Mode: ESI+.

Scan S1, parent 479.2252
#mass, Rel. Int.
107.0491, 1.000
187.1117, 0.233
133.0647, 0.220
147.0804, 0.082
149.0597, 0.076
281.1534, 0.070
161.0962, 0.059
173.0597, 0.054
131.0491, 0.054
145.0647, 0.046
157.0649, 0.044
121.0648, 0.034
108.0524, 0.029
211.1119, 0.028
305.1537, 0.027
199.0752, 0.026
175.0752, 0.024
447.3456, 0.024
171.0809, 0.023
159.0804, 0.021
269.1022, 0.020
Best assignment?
Tentatively OCC1OC(OC(CCc2ccc(O)cc2)CC(O)CCc2ccc(O)cc2)C(O)C(O)C1O or a related isomer (C25H34O9, [M+H]+). Retention time: 2.8 min.
Candidates for C25H34O9 [M+H]+, with the chance of each: OCC1OC(OC(CCc2ccc(O)cc2)CC(O)CCc2ccc(O)cc2)C(O)C(O)C1O 0.60; OCC1OC(OC(CCCCc2ccc(O)c(O)c2)CCc2ccc(O)cc2)C(O)C(O)C1O 0.05; other 0.35
Peak assignments: 107.0491 = C7H7O+; 131.0491 = C9H7O+; 133.0647 = C9H9O+; 145.0647 = C10H9O+; 147.0804 = C10H11O+; 149.0597 = C9H9O2+; 157.0649 = C11H9O+; 161.0962 = C11H13O+; 173.0597 = C11H9O2+; 187.1117 = C13H15O+; 281.1534 = C19H21O2+

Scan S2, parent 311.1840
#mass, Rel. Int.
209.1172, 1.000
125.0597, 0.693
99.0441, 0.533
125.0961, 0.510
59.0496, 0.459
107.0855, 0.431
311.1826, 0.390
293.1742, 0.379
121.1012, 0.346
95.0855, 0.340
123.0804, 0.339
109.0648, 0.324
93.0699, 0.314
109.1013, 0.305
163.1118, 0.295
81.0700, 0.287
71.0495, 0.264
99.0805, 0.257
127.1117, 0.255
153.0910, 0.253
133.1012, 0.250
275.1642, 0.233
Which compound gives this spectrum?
Precursor loses H2O to 293.1742, 2 H2O to 275.1642. By mass alone: 163.1118 C11H15O+, 125.0597 C7H9O2+, 109.1013 C8H13+, 107.0855 C8H11+, 99.0805 C6H11O+, 99.0441 C5H7O2+, 95.0855 C7H11+, 93.0699 C7H9+, 81.0700 C6H9+, 71.0495 C4H7O+, 59.0496 C3H7O+. No formula scored well. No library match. Retention time: 2.8 min.

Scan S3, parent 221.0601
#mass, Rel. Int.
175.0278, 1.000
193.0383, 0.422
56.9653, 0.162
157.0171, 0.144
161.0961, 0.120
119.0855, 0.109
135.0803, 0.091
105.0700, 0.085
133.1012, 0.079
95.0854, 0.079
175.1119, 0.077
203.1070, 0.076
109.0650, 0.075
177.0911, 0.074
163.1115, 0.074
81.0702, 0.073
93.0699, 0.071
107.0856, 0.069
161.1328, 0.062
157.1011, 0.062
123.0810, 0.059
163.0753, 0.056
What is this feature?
Tentative composition C15H9O2+. May be an in-source fragment. Much of the strong signal is not assigned to this ion. Retention time: 2.8 min.

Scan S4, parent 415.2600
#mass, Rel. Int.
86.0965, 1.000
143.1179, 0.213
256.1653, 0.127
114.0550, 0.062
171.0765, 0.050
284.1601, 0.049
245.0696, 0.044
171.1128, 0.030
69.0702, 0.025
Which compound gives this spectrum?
By mass alone: 171.0765 C7H11N2O3+, 143.1179 C7H15N2O+, 114.0550 C5H8NO2+, 86.0965 C5H12N+. No formula scored well. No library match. Retention time: 2.8 min.

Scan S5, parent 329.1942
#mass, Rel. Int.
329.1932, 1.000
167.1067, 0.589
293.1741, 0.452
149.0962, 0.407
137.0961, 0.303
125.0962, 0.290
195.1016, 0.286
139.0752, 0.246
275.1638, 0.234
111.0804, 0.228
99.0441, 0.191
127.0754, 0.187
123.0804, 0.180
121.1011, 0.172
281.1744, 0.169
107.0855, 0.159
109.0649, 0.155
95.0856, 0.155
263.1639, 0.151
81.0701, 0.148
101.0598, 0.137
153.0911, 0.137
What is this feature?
Precursor loses 2 H2O to 293.1741, 3 H2O to 275.1638. Candidate ion formulas, none certain: C17H29O6+ (score 0.84, explains 100%). If C17H29O6+: fragments: 293.1741 C17H25O4+, 281.1744 C16H25O4+, 275.1638 C17H23O3+, 263.1639 C16H23O3+, 195.1016 C11H15O3+, 167.1067 C10H15O2+, 153.0911 C9H13O2+, 149.0962 C10H13O+, 139.0752 C8H11O2+, 137.0961 C9H13O+, 127.0754 C7H11O2+, 111.0804 C7H11O+, 109.0649 C7H9O+, 107.0855 C8H11+, 101.0598 C5H9O2+, 99.0441 C5H7O2+, 95.0856 C7H11+, 81.0701 C6H9+. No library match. Retention time: 2.8 min.

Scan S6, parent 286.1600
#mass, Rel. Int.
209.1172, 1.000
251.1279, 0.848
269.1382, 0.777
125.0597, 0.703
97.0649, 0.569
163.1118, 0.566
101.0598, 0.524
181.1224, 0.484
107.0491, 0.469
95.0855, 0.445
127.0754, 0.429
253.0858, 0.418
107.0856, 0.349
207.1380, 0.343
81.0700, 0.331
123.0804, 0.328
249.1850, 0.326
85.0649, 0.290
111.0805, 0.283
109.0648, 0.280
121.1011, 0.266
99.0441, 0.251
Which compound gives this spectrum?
By mass alone: 163.1118 C11H15O+, 127.0754 C7H11O2+, 111.0805 C7H11O+, 109.0648 C7H9O+, 107.0856 C8H11+, 101.0598 C5H9O2+, 99.0441 C5H7O2+, 97.0649 C6H9O+, 95.0855 C7H11+, 85.0649 C5H9O+, 81.0700 C6H9+. No formula scored well. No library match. Retention time: 2.9 min.

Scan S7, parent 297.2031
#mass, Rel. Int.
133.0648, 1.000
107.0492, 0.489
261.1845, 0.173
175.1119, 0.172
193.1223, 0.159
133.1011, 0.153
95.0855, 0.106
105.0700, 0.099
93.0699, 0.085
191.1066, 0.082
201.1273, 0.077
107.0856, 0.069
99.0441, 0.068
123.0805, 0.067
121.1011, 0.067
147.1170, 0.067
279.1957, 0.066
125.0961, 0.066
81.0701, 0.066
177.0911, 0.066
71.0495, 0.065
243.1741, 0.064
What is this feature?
Tentative composition C17H29O4+. Retention time: 2.9 min.
Peak assignments: 71.0495 = C4H7O+; 81.0701 = C6H9+; 93.0699 = C7H9+; 95.0855 = C7H11+; 99.0441 = C5H7O2+; 105.0700 = C8H9+; 107.0492 = C7H7O+; 107.0856 = C8H11+; 133.0648 = C9H9O+; 147.1170 = C11H15+; 193.1223 = C12H17O2+; 201.1273 = C14H17O+; 243.1741 = C17H23O+; 261.1845 = C17H25O2+; 279.1957 = C17H27O3+

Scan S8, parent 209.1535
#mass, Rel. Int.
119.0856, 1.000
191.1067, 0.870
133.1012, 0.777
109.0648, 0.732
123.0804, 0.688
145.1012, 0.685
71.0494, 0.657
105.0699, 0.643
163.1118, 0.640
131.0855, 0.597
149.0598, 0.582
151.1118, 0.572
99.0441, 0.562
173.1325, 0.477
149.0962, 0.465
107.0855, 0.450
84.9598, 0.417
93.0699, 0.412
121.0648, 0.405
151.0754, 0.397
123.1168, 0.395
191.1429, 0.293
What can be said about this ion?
Likely formula C13H20O2 ([M+H]+, ion C13H21O2+). Retention time: 2.9 min.
Candidates for C13H20O2 [M+H]+, with the chance of each: CC(=O)C=CC12OC1(C)CCCC2(C)C 0.08; CC(=O)C=CC1C(C)=CC(O)CC1(C)C 0.05; CC(=O)C=CC1C(C)=CCC(O)C1(C)C 0.05; other 0.82
Peak assignments: 71.0494 = C4H7O+; 93.0699 = C7H9+; 99.0441 = C5H7O2+; 105.0699 = C8H9+; 107.0855 = C8H11+; 109.0648 = C7H9O+; 119.0856 = C9H11+; 121.0648 = C8H9O+; 123.1168 = C9H15+; 131.0855 = C10H11+; 145.1012 = C11H13+; 149.0962 = C10H13O+; 151.0754 = C9H11O2+; 151.1118 = C10H15O+; 163.1118 = C11H15O+; 173.1325 = C13H17+; 191.1429 = C13H19O+

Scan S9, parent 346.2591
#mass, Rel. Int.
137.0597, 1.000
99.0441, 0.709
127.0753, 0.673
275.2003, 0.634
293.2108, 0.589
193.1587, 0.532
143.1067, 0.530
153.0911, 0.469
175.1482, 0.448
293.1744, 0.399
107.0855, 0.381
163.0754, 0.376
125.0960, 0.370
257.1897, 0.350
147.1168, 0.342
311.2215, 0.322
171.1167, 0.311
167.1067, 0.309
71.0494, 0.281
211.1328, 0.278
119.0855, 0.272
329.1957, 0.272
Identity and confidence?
Likely formula C18H32O5 ([M+NH4]+, ion C18H36NO5+). Retention time: 2.9 min.
Peak assignments: 71.0494 = C4H7O+; 99.0441 = C5H7O2+; 107.0855 = C8H11+; 119.0855 = C9H11+; 127.0753 = C7H11O2+; 137.0597 = C8H9O2+; 143.1067 = C8H15O2+; 147.1168 = C11H15+; 153.0911 = C9H13O2+; 163.0754 = C10H11O2+; 167.1067 = C10H15O2+; 171.1167 = C13H15+; 175.1482 = C13H19+; 257.1897 = C18H25O+; 275.2003 = C18H27O2+; 293.2108 = C18H29O3+; 311.2215 = C18H31O4+

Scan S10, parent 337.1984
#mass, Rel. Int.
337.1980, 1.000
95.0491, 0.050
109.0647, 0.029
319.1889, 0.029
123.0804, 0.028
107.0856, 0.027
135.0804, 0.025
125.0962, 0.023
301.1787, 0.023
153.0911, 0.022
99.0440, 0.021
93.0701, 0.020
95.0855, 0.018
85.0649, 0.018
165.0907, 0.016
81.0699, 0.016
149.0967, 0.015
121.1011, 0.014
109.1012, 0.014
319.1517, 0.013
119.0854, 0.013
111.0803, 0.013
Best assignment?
Tentative composition C17H30NaO5+. Another ion of the same compound would help confirm this. Retention time: 2.9 min.
Peak assignments: 81.0699 = C6H9+; 85.0649 = C5H9O+; 93.0701 = C7H9+; 95.0491 = C6H7O+; 95.0855 = C7H11+; 99.0440 = C5H7O2+; 107.0856 = C8H11+; 109.0647 = C7H9O+; 109.1012 = C8H13+; 111.0803 = C7H11O+; 119.0854 = C9H11+; 135.0804 = C9H11O+; 149.0967 = C10H13O+; 153.0911 = C9H13O2+; 165.0907 = C10H13O2+; 319.1889 = C17H28NaO4+; 337.1980 = C17H30NaO5+ precursor

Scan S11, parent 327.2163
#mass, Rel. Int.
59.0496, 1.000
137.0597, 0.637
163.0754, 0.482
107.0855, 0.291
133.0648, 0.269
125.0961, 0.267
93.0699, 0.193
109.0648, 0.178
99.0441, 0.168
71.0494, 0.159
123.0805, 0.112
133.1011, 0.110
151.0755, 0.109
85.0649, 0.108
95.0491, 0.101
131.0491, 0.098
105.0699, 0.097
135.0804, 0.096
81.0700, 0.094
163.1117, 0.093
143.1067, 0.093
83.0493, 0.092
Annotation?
Likely formula C18H30O5 ([M+H]+, ion C18H31O5+). Retention time: 2.9 min.
Peak assignments: 59.0496 = C3H7O+; 71.0494 = C4H7O+; 81.0700 = C6H9+; 83.0493 = C5H7O+; 85.0649 = C5H9O+; 93.0699 = C7H9+; 95.0491 = C6H7O+; 99.0441 = C5H7O2+; 105.0699 = C8H9+; 107.0855 = C8H11+; 109.0648 = C7H9O+; 131.0491 = C9H7O+; 133.0648 = C9H9O+; 135.0804 = C9H11O+; 137.0597 = C8H9O2+; 143.1067 = C8H15O2+; 151.0755 = C9H11O2+; 163.0754 = C10H11O2+; 163.1117 = C11H15O+

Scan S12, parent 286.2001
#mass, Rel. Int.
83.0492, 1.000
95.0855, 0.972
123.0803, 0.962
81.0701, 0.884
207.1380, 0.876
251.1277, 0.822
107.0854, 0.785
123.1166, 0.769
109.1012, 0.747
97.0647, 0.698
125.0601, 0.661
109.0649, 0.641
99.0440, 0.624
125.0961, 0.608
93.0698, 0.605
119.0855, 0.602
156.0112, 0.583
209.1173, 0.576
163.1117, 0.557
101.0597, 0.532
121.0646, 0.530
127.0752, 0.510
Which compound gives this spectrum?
Tentative composition C15H28NO4+. Retention time: 2.9 min.
Peak assignments: 81.0701 = C6H9+; 83.0492 = C5H7O+; 93.0698 = C7H9+; 95.0855 = C7H11+; 97.0647 = C6H9O+; 99.0440 = C5H7O2+; 101.0597 = C5H9O2+; 107.0854 = C8H11+; 109.0649 = C7H9O+; 109.1012 = C8H13+; 119.0855 = C9H11+; 121.0646 = C8H9O+; 123.1166 = C9H15+; 125.0601 = C7H9O2+; 127.0752 = C7H11O2+; 207.1380 = C13H19O2+; 209.1173 = C12H17O3+

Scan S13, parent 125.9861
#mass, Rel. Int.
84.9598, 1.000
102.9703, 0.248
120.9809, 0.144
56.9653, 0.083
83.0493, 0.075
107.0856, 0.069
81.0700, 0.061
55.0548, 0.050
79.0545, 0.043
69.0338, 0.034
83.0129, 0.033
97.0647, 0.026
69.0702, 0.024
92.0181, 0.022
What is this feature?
Likely calcium adduct ion: CaC3H4NO2+. Retention time: 2.9 min.

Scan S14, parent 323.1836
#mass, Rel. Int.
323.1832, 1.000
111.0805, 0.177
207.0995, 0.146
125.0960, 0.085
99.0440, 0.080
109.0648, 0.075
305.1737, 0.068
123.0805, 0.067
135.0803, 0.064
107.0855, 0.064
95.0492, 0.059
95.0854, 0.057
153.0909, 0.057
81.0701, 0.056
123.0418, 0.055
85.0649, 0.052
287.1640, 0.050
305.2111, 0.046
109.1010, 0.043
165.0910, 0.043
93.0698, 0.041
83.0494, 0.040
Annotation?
Precursor loses H2O to 305.1737, 2 H2O to 287.1640. By mass alone: 111.0805 C7H11O+, 109.1010 C8H13+, 107.0855 C8H11+, 95.0854 C7H11+, 95.0492 C6H7O+, 93.0698 C7H9+, 85.0649 C5H9O+, 83.0494 C5H7O+, 81.0701 C6H9+. No formula scored well. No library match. Retention time: 3.0 min.

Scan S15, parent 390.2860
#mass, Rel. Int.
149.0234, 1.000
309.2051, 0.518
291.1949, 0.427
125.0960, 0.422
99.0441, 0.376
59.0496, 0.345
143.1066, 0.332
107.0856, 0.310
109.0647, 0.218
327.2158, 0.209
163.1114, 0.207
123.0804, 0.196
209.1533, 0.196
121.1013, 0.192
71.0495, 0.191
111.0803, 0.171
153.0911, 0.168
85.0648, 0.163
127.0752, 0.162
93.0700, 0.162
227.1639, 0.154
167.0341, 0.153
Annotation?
Tentative composition C20H40NO6+. This scan alone may not settle the call. Retention time: 3.0 min.
Peak assignments: 59.0496 = C3H7O+; 71.0495 = C4H7O+; 85.0648 = C5H9O+; 93.0700 = C7H9+; 99.0441 = C5H7O2+; 107.0856 = C8H11+; 109.0647 = C7H9O+; 111.0803 = C7H11O+; 127.0752 = C7H11O2+; 143.1066 = C8H15O2+; 149.0234 = C8H5O3+; 153.0911 = C9H13O2+; 163.1114 = C11H15O+; 167.0341 = C8H7O4+; 209.1533 = C13H21O2+; 227.1639 = C13H23O3+; 291.1949 = C18H27O3+; 309.2051 = C18H29O4+; 327.2158 = C18H31O5+

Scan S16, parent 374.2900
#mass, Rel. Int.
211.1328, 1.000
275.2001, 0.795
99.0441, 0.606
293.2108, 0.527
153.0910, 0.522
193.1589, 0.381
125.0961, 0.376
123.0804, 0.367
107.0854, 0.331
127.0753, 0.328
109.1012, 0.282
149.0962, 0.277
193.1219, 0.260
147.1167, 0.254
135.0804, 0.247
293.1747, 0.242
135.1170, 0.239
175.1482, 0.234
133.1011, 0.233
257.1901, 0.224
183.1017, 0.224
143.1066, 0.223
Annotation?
Tentative composition C20H40NO5+. The call may need more than this one scan. Retention time: 3.0 min.
Peak assignments: 99.0441 = C5H7O2+; 107.0854 = C8H11+; 109.1012 = C8H13+; 127.0753 = C7H11O2+; 135.0804 = C9H11O+; 135.1170 = C10H15+; 143.1066 = C8H15O2+; 147.1167 = C11H15+; 149.0962 = C10H13O+; 153.0910 = C9H13O2+; 175.1482 = C13H19+; 183.1017 = C10H15O3+; 193.1219 = C12H17O2+; 193.1589 = C13H21O+; 257.1901 = C18H25O+; 275.2001 = C18H27O2+; 293.2108 = C18H29O3+

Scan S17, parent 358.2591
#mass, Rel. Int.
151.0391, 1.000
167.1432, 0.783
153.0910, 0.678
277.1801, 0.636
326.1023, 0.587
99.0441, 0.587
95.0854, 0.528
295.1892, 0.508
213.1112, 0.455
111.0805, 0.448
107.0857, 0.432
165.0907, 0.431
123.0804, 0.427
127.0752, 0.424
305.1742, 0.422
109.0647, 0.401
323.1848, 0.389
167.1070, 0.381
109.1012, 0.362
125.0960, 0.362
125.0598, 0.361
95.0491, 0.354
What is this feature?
Likely formula C19H32O5 ([M+NH4]+, ion C19H36NO5+). Retention time: 3.0 min.
Peak assignments: 95.0491 = C6H7O+; 95.0854 = C7H11+; 99.0441 = C5H7O2+; 107.0857 = C8H11+; 109.0647 = C7H9O+; 109.1012 = C8H13+; 111.0805 = C7H11O+; 125.0598 = C7H9O2+; 127.0752 = C7H11O2+; 151.0391 = C8H7O3+; 153.0910 = C9H13O2+; 165.0907 = C10H13O2+; 167.1070 = C10H15O2+; 167.1432 = C11H19O+; 213.1112 = C11H17O4+; 277.1801 = C17H25O3+; 295.1892 = C17H27O4+

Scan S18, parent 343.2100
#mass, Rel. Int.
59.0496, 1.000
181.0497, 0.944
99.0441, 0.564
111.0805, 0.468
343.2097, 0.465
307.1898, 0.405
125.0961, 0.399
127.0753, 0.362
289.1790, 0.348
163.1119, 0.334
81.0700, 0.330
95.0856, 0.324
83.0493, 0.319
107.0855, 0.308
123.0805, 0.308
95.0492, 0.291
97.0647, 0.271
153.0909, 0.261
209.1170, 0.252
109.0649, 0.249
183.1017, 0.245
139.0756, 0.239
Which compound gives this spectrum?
Likely formula C18H30O6 ([M+H]+, ion C18H31O6+). Retention time: 3.0 min.
Peak assignments: 59.0496 = C3H7O+; 81.0700 = C6H9+; 83.0493 = C5H7O+; 95.0492 = C6H7O+; 95.0856 = C7H11+; 97.0647 = C6H9O+; 99.0441 = C5H7O2+; 107.0855 = C8H11+; 109.0649 = C7H9O+; 111.0805 = C7H11O+; 127.0753 = C7H11O2+; 139.0756 = C8H11O2+; 153.0909 = C9H13O2+; 163.1119 = C11H15O+; 181.0497 = C9H9O4+; 183.1017 = C10H15O3+; 209.1170 = C12H17O3+; 289.1790 = C18H25O3+; 307.1898 = C18H27O4+; 343.2097 = C18H31O6+ precursor

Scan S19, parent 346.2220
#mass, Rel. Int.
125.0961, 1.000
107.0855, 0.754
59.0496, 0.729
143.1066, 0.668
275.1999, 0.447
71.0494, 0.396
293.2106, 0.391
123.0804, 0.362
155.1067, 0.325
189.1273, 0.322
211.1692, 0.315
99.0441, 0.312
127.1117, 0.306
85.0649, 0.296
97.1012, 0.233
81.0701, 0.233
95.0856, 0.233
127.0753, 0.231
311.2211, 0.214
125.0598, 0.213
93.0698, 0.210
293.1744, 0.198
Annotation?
Likely formula C17H28O6 ([M+NH4]+, ion C17H32NO6+). Retention time: 3.0 min.
Peak assignments: 59.0496 = C3H7O+; 71.0494 = C4H7O+; 81.0701 = C6H9+; 85.0649 = C5H9O+; 93.0698 = C7H9+; 95.0856 = C7H11+; 97.1012 = C7H13+; 99.0441 = C5H7O2+; 107.0855 = C8H11+; 125.0598 = C7H9O2+; 127.0753 = C7H11O2+; 127.1117 = C8H15O+; 143.1066 = C8H15O2+; 155.1067 = C9H15O2+; 189.1273 = C13H17O+; 211.1692 = C13H23O2+; 293.1744 = C17H25O4+

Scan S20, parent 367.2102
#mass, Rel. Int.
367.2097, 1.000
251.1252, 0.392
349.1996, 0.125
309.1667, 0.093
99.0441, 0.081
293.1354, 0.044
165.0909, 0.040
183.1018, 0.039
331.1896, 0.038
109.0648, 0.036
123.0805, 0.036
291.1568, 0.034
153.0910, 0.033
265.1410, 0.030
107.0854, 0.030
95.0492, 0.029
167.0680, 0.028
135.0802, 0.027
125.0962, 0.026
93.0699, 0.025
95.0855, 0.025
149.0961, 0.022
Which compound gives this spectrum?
Tentative composition C18H32NaO6+. Another ion of the same compound would help confirm this. Retention time: 3.0 min.
Peak assignments: 93.0699 = C7H9+; 95.0492 = C6H7O+; 95.0855 = C7H11+; 99.0441 = C5H7O2+; 107.0854 = C8H11+; 109.0648 = C7H9O+; 135.0802 = C9H11O+; 149.0961 = C10H13O+; 153.0910 = C9H13O2+; 165.0909 = C10H13O2+; 167.0680 = C7H12NaO3+; 183.1018 = C10H15O3+; 251.1252 = C12H20NaO4+; 265.1410 = C13H22NaO4+; 291.1568 = C15H24NaO4+; 293.1354 = C14H22NaO5+; 309.1667 = C15H26NaO5+; 349.1996 = C18H30NaO5+; 367.2097 = C18H32NaO6+ precursor

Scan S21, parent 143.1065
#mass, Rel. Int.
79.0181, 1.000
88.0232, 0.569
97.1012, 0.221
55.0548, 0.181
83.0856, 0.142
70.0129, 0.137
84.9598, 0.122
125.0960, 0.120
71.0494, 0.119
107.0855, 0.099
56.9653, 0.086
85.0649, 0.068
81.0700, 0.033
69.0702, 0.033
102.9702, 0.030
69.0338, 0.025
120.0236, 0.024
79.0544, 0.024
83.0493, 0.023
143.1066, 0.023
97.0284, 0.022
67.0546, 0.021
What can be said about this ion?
Likely formula C8H14O2 ([M+H]+, ion C8H15O2+). Much of the strong signal is not assigned to this ion. Retention time: 3.0 min.

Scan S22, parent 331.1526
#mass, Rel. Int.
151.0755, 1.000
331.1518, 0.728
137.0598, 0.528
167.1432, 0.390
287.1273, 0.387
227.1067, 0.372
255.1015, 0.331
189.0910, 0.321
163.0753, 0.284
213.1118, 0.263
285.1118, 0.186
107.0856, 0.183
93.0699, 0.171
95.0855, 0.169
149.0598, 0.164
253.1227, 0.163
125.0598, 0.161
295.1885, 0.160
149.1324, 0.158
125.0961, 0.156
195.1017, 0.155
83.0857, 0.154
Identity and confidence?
Precursor loses C2H6O to 285.1118. Candidate ion formulas, none certain: C19H23O5+ (score 0.84, explains 96%). If C19H23O5+: peaks explained: 287.1273 C17H19O4+, 285.1118 C17H17O4+, 255.1015 C16H15O3+, 253.1227 C17H17O2+, 227.1067 C15H15O2+, 213.1118 C11H17O4+, 195.1017 C11H15O3+, 189.0910 C12H13O2+, 167.1432 C11H19O+, 163.0753 C10H11O2+, 151.0755 C9H11O2+, 149.1324 C11H17+, 149.0598 C9H9O2+, 137.0598 C8H9O2+, 125.0598 C7H9O2+, 107.0856 C8H11+, 95.0855 C7H11+, 93.0699 C7H9+, 83.0857 C6H11+. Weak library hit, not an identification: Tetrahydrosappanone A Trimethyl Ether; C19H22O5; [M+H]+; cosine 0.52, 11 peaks. Retention time: 3.0 min.

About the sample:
Organism: Homo sapiens
Mass spectrometer: Q Exactive
Extract: ethanol-water (9:1)
Clinical group: healthy
Material: anal region
Method: C18 positive ESI, Q Exactive
Title: Amerindians UrbanizationGradient
Repository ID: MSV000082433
